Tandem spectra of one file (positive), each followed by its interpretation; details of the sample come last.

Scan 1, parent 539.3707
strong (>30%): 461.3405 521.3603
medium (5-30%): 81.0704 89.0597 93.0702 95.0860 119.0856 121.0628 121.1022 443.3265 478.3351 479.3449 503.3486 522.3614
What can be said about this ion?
By mass alone: 119.0856 C9H11+, 95.0860 C7H11+, 93.0702 C7H9+, 89.0597 C4H9O2+, 81.0704 C6H9+. RT 11.0 min.

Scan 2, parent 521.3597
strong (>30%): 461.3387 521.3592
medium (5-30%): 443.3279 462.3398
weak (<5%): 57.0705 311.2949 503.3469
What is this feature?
Unassigned. RT 11.0 min.

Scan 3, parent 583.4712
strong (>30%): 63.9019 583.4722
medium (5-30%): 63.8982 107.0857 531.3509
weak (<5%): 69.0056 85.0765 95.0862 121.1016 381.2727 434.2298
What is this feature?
By mass alone: 107.0857 C8H11+, 95.0862 C7H11+, 85.0765 C4H9N2+. RT 11.0 min.

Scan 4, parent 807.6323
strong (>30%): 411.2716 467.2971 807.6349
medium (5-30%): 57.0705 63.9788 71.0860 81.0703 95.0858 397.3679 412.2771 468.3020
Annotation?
By mass alone: 95.0858 C7H11+, 81.0703 C6H9+, 71.0860 C5H11+, 57.0705 C4H9+. RT 11.0 min.

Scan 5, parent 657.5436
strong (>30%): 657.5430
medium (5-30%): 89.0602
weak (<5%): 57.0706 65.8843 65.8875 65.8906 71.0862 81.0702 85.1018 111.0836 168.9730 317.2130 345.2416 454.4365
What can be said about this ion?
By mass alone: 89.0602 C4H9O2+, 85.1018 C6H13+, 81.0702 C6H9+, 71.0862 C5H11+, 57.0706 C4H9+. RT 11.0 min.

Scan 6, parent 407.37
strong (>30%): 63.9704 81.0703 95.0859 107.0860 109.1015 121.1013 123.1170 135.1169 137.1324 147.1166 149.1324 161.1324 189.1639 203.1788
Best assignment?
By mass alone: 137.1324 C10H17+, 109.1015 C8H13+, 107.0860 C8H11+, 95.0859 C7H11+, 81.0703 C6H9+. RT 11.0 min.

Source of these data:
Source: Euphorbiaceae
Mass spectrometer: Q-Exactive Plus
Preparation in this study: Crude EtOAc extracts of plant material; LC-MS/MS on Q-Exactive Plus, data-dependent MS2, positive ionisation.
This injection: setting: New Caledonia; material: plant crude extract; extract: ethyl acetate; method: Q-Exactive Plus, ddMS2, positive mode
Project: New Caledonian Euphorbiaceae part2
Repository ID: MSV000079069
